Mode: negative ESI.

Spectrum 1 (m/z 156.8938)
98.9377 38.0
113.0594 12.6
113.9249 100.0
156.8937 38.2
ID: Likely inorganic or metal-containing ion. (p = 0.80) The spectrum may be mixed. It comes off at 24.7 min. Collision energy 21.5.

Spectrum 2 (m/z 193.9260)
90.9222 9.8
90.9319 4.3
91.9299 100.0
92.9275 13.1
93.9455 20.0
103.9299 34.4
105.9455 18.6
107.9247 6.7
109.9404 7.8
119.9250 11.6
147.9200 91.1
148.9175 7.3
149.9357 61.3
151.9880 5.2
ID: Likely inorganic or metal-containing ion. (p = 0.80). It comes off at 24.7 min. Collision energy 21.5.

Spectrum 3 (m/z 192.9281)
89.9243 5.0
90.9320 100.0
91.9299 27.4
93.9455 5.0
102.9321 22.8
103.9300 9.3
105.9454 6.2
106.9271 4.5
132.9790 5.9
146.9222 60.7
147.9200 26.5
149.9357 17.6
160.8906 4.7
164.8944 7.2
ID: Likely inorganic or metal-containing ion. (p = 0.80). It comes off at 24.7 min. Collision energy 21.5.

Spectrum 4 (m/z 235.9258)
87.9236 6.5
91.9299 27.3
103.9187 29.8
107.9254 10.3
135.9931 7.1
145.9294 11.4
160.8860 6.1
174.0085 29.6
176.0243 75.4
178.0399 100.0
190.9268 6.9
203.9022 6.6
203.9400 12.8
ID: Likely inorganic or metal-containing ion. (p = 0.80). It comes off at 24.7 min. Collision energy 21.5.

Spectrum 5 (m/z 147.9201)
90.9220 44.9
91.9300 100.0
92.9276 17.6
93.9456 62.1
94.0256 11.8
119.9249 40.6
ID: Likely inorganic or metal-containing ion. (p = 0.80). It comes off at 24.7 min. Collision energy 21.5.

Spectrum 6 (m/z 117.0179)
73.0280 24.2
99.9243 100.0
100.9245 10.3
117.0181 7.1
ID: Likely inorganic or metal-containing ion. (p = 0.80) The spectrum may be mixed. It comes off at 24.7 min. Collision energy 21.5.

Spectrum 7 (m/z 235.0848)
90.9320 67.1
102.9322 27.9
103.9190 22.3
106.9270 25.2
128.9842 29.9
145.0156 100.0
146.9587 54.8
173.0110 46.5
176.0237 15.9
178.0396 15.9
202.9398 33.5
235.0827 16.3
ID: Likely inorganic or metal-containing ion. A better scan would help confirm this. (p = 0.78). It comes off at 24.7 min. Collision energy 21.5.

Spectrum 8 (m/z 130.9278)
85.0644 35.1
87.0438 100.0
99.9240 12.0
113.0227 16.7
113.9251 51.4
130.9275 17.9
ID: Likely inorganic or metal-containing ion. A better scan would help confirm this. (p = 0.78) The spectrum may be mixed. It comes off at 24.7 min. Collision energy 21.5.

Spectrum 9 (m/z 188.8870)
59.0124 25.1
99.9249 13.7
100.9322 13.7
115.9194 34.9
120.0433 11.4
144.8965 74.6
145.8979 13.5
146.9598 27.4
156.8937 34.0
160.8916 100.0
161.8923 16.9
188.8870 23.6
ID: Likely inorganic or metal-containing ion. (p = 0.80). It comes off at 24.7 min. Collision energy 21.5.

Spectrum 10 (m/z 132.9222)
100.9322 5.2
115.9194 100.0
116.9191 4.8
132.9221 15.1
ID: Likely inorganic or metal-containing ion. A better scan would help confirm this. (p = 0.78). It comes off at 24.7 min. Collision energy 21.5.

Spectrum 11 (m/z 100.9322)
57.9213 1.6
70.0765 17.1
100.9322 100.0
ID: Likely inorganic or metal-containing ion. A better scan would help confirm this. (p = 0.78). It comes off at 24.7 min. Collision energy 21.5.

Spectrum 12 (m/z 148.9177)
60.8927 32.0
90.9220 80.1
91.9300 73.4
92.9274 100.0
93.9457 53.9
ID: Likely inorganic or metal-containing ion. (p = 0.80). It comes off at 24.7 min. Collision energy 21.5.

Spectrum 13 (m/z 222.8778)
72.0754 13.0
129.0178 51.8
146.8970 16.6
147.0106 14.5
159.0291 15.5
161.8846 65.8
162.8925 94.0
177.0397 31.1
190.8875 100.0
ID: Likely inorganic or metal-containing ion. (p = 0.80). It comes off at 24.7 min. Collision energy 21.5.

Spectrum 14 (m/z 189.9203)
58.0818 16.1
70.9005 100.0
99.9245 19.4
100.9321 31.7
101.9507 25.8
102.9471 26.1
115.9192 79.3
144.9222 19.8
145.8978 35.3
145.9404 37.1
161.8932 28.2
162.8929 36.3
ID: Likely inorganic or metal-containing ion. (p = 0.80). It comes off at 24.7 min. Collision energy 21.5.

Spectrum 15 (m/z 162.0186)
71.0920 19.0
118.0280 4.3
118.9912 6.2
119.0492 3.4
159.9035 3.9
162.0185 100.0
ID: Likely inorganic or metal-containing ion. A better scan would help confirm this. (p = 0.78). It comes off at 24.7 min. Collision energy 21.5.

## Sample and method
Source: Solanum lycopersicum
Instrument: Thermo Q Exactive Plus Orbitrap
Sample metadata: extract: isopropanol/chloroform/methanol lipid extraction; strain: Moneymaker; method: C30 reversed phase, negative mode; treatment: hypoxia (48 h waterlogging); material: roots; chromatography: Reversed phase; Thermo Accucore C30 (150 x 2.1mm,2.6um)
Dataset: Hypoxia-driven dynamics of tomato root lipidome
